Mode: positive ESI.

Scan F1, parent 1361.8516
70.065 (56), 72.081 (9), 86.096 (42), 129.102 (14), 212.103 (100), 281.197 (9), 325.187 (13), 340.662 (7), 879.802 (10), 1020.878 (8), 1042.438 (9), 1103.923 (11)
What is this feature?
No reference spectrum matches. No confident formula. Low-mass fragments fit 86.096 C5H12N+, 72.081 C4H10N+, 70.065 C4H8N+. RT 3.8 min.

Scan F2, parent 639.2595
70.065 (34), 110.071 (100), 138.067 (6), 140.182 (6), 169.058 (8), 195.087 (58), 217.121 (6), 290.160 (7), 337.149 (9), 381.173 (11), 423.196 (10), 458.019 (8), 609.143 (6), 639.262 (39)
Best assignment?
Tentative composition C27H39N6O12+. This ion alone may not settle the call. RT 0.6 min.
Fragment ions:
- m/z 70.065 C4H8N+
- m/z 110.071 C5H8N3+
- m/z 138.067 C6H8N3O+
- m/z 195.087 C8H11N4O2+
- m/z 337.149 C14H25O9+
- m/z 381.173 C12H25N6O8+
- m/z 423.196 C17H31N2O10+
- m/z 639.262 C27H39N6O12+ precursor

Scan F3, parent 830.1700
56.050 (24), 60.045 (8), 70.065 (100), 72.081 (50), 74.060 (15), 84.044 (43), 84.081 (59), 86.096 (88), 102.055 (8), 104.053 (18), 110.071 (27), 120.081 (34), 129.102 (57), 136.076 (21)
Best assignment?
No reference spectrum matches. No confident formula. Low-mass fragments fit 136.076 C8H10NO+, 120.081 C8H10N+, 110.071 C5H8N3+, 102.055 C4H8NO2+, 86.096 C5H12N+, 84.081 C5H10N+, 84.044 C4H6NO+, 74.060 C3H8NO+, 72.081 C4H10N+, 70.065 C4H8N+, 60.045 C2H6NO+, 56.050 C3H6N+. RT 4.1 min.

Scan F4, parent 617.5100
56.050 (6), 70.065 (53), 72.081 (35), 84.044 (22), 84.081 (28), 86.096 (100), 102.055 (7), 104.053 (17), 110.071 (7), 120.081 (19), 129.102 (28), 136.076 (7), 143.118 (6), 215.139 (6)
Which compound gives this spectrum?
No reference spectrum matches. Formula candidates: C34H69N2O7+ 0.55. If C34H69N2O7+: fragment formulas: 215.139 C10H19N2O3+, 143.118 C7H15N2O+, 136.076 C8H10NO+, 120.081 C8H10N+, 102.055 C4H8NO2+, 86.096 C5H12N+, 84.081 C5H10N+, 84.044 C4H6NO+, 72.081 C4H10N+, 70.065 C4H8N+, 56.050 C3H6N+. RT 3.9 min.

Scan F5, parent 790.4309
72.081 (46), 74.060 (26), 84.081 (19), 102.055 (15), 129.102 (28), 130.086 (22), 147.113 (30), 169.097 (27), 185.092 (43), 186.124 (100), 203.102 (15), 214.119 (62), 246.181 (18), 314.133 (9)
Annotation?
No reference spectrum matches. No confident formula. Low-mass fragments fit 169.097 C8H13N2O2+, 147.113 C6H15N2O2+, 130.086 C6H12NO2+, 102.055 C4H8NO2+, 84.081 C5H10N+, 74.060 C3H8NO+, 72.081 C4H10N+. RT 0.5 min.

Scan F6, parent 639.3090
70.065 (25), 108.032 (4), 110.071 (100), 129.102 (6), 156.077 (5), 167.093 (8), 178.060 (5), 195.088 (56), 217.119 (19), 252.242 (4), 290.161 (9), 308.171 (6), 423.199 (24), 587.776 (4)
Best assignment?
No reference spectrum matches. No confident formula. Low-mass fragments fit 167.093 C7H11N4O+, 156.077 C6H10N3O2+, 110.071 C5H8N3+, 70.065 C4H8N+. RT 0.6 min.

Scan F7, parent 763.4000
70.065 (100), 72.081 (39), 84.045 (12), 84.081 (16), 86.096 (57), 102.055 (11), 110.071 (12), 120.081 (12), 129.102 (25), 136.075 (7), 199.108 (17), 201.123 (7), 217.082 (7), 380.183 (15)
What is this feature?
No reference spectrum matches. No confident formula. Low-mass fragments fit 136.075 C8H10NO+, 120.081 C8H10N+, 110.071 C5H8N3+, 102.055 C4H8NO2+, 86.096 C5H12N+, 84.081 C5H10N+, 84.045 C4H6NO+, 72.081 C4H10N+, 70.065 C4H8N+. RT 2.9 min.

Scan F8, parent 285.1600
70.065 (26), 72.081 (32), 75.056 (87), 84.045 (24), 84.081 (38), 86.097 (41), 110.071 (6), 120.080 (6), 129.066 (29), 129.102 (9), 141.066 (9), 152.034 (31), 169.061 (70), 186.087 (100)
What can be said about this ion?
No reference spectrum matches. No confident formula. Low-mass fragments fit 141.066 C6H9N2O2+, 129.066 C5H9N2O2+, 120.080 C8H10N+, 110.071 C5H8N3+, 86.097 C5H12N+, 84.081 C5H10N+, 84.045 C4H6NO+, 75.056 C2H7N2O+, 72.081 C4H10N+, 70.065 C4H8N+. RT 1.8 min.

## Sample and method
Sample origin: Mus musculus
Instrument: Q Exactive
Study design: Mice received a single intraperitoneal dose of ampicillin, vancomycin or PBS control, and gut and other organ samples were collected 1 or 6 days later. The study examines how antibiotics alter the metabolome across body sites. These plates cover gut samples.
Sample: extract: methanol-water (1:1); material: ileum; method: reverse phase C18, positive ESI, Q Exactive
Study: ABX 3D Mouse Plates 1-16
Keywords: 3DMouse
Repository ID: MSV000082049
